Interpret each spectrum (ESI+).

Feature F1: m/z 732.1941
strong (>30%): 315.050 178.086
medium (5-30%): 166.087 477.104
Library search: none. Formula candidates: C37H34NO15+, score 0.18. tR 444 s.

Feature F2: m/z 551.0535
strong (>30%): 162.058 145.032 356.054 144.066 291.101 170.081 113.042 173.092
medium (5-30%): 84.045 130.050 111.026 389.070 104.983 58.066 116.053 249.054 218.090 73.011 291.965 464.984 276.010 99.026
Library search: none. Formula: undetermined. Fragments with one fitting formula: 173.092 C7H13N2O3+, 144.066 C6H10NO3+, 130.050 C5H8NO3+, 84.045 C4H6NO+, 58.066 C3H8N+. Possible markers: 84.045 (glutamate or glutamine fragment). tR 479 s.

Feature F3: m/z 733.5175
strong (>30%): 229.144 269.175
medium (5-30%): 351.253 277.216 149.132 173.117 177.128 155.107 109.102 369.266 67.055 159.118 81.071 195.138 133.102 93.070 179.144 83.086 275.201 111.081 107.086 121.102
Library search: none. Formula: undetermined. Fragments with one fitting formula: 173.117 C9H17O3+, 159.118 C12H15+, 155.107 C9H15O2+, 149.132 C11H17+, 133.102 C10H13+, 121.102 C9H13+, 111.081 C7H11O+, 109.102 C8H13+, 107.086 C8H11+, 93.070 C7H9+, 83.086 C6H11+, 81.071 C6H9+, 67.055 C5H7+. tR 464 s.

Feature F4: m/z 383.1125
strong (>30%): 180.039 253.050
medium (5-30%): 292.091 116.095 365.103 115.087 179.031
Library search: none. Formula candidates: C14H19N6O5S+, score 0.18. Fragments with one fitting formula: 115.087 C5H11N2O+. tR 469 s.

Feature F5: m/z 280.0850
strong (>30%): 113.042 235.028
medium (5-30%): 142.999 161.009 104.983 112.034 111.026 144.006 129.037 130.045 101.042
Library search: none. Formula candidates: C10H18NO6S+, score 0.13. Precursor loses C2H7N to 235.028. tR 450 s.

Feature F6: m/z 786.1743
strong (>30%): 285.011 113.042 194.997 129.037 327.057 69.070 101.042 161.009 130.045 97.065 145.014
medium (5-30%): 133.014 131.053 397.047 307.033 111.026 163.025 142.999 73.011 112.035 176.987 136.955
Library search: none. Formula: undetermined. Fragments with one fitting formula: 97.065 C6H9O+, 69.070 C5H9+. tR 527 s.

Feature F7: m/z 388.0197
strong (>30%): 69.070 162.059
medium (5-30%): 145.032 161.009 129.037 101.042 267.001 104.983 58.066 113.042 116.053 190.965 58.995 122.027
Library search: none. Formula: undetermined. Fragments with one fitting formula: 69.070 C5H9+, 58.066 C3H8N+. tR 456 s.

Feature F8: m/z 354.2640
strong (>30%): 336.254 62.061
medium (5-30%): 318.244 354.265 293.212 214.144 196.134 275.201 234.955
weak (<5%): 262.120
A weak lead: NAE 18:3;O2, C20H35NO4, [M+H]+. tR 451 s.
Assigned peaks: 354.265 = C20H36NO4+ precursor; 336.254 = C20H34NO3+ loss of H2O; 318.244 = C20H32NO2+ loss of 2 H2O; 293.212 = C18H29O3+ loss of C2H7NO; 275.201 = C18H27O2+ loss of C2H9NO2; 214.144 = C11H20NO3+; 196.134 = C11H18NO2+; 62.061 = C2H8NO+

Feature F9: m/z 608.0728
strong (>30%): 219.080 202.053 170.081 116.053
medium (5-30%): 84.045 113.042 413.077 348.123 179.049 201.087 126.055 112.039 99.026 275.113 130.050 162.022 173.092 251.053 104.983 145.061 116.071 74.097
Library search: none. Formula: undetermined. Fragments with one fitting formula: 173.092 C7H13N2O3+, 170.081 C8H12NO3+, 145.061 C5H9N2O3+, 130.050 C5H8NO3+, 126.055 C6H8NO2+, 116.071 C5H10NO2+, 112.039 C5H6NO2+, 84.045 C4H6NO+, 74.097 C4H12N+. Possible markers: 84.045 (glutamate or glutamine fragment). tR 471 s.

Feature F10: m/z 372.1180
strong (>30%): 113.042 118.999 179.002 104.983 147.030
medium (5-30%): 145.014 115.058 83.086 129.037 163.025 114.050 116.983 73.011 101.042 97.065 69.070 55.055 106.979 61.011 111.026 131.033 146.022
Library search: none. Formula: undetermined. Fragments with one fitting formula: 97.065 C6H9O+, 83.086 C6H11+, 69.070 C5H9+, 55.055 C4H7+. tR 475 s.

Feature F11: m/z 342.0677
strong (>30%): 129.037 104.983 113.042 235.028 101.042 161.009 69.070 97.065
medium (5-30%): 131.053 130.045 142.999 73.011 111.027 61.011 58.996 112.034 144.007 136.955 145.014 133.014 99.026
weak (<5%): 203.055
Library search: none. Formula candidates: C11H20NO7S2+, score 0.88. If right, neutral C11H19NO7S2, [M+H]+. Under C11H20NO7S2+: fragments: 235.028 C8H11O6S+, 203.055 C8H11O6+, 136.955 C2HO5S+, 131.053 C6H11OS+, 129.037 C6H9OS+, 113.042 C6H9S+, 111.027 C6H7S+, 101.042 C5H9S+, 99.026 C5H7S+, 97.065 C6H9O+, 73.011 C3H5S+, 69.070 C5H9+, 61.011 C2H5S+, 58.996 C2H3S+. tR 513 s.

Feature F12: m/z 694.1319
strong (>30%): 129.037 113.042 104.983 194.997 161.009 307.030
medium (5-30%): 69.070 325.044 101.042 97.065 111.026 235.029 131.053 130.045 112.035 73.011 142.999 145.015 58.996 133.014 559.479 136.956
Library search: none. Formula: undetermined. Fragments with one fitting formula: 97.065 C6H9O+, 69.070 C5H9+. tR 486 s.

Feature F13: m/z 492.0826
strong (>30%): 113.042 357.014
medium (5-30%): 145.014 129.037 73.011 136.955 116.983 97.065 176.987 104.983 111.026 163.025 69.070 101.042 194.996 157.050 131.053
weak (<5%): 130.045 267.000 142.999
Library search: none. Formula: undetermined. Fragments with one fitting formula: 97.065 C6H9O+, 69.070 C5H9+. tR 472 s.

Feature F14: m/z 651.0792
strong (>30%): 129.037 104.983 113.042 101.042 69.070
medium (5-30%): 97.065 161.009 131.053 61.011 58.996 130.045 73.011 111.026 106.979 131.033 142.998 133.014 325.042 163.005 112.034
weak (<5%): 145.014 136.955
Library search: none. Formula: undetermined. Fragments with one fitting formula: 142.998 C5H3O5+, 97.065 C6H9O+, 69.070 C5H9+. tR 510 s.

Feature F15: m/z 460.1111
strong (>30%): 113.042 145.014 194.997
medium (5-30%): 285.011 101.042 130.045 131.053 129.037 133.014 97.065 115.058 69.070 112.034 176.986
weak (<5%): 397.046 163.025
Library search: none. Formula: undetermined. Fragments with one fitting formula: 97.065 C6H9O+, 69.070 C5H9+. tR 495 s.

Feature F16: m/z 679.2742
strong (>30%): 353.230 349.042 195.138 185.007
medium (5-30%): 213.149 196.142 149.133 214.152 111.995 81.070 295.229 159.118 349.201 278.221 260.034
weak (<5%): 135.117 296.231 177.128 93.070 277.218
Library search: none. Formula: undetermined. Fragments with one fitting formula: 159.118 C12H15+, 149.133 C11H17+, 81.070 C6H9+. tR 519 s.

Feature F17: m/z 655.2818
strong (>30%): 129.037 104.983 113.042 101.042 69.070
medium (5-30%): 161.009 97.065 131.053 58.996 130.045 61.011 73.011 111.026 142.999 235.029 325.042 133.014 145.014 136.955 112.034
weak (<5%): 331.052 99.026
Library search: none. Formula candidates: C29H51O12S2+, score 0.55. If right, neutral C29H50O12S2, [M+H]+. Under C29H51O12S2+: peaks explained: 331.052 C10H19O8S2+, 325.042 C11H17O7S2+, 235.029 C4H11O11+, 136.955 C2HO5S+, 131.053 C6H11OS+, 129.037 C6H9OS+, 113.042 C6H9S+, 111.026 C6H7S+, 101.042 C5H9S+, 99.026 C5H7S+, 97.065 C6H9O+, 73.011 C3H5S+, 69.070 C5H9+, 61.011 C2H5S+, 58.996 C2H3S+. tR 495 s.

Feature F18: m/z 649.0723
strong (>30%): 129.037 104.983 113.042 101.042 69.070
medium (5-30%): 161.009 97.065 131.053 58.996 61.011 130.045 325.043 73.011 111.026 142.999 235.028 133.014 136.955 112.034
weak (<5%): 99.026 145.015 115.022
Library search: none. Formula: undetermined. Fragments with one fitting formula: 97.065 C6H9O+, 69.070 C5H9+. tR 511 s.

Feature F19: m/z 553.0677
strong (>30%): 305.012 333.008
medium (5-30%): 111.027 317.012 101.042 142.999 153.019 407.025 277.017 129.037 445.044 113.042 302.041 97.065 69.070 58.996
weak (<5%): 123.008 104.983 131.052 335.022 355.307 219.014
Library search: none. Formula: undetermined. Fragments with one fitting formula: 97.065 C6H9O+, 69.070 C5H9+. tR 458 s.

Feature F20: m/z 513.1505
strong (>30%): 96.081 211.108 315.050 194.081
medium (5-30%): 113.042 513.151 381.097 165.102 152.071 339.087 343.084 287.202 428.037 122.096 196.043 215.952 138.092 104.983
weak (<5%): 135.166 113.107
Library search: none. Formula candidates: C26H29N2O5S2+, score 0.15. Fragments with one fitting formula: 165.102 C9H13N2O+, 152.071 C8H10NO2+, 138.092 C8H12NO+, 96.081 C6H10N+. tR 469 s.

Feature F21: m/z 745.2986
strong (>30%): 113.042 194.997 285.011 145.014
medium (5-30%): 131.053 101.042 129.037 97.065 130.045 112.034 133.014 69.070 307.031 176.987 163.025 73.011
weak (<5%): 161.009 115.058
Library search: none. Formula: undetermined. Fragments with one fitting formula: 97.065 C6H9O+, 69.070 C5H9+. tR 521 s.

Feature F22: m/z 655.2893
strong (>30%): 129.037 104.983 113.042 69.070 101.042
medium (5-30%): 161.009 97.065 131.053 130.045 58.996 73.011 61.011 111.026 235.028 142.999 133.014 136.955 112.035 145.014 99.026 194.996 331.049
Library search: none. Formula: undetermined. Fragments with one fitting formula: 97.065 C6H9O+, 69.070 C5H9+. tR 496 s.

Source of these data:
Instrument: Q Exactive
Study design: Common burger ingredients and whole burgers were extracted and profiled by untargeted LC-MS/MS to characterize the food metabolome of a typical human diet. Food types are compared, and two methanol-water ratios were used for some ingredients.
Material: Onions
Method: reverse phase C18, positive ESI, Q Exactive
Extract: methanol-water 1:1
Dataset: Burger ingredients common human diet
Keywords: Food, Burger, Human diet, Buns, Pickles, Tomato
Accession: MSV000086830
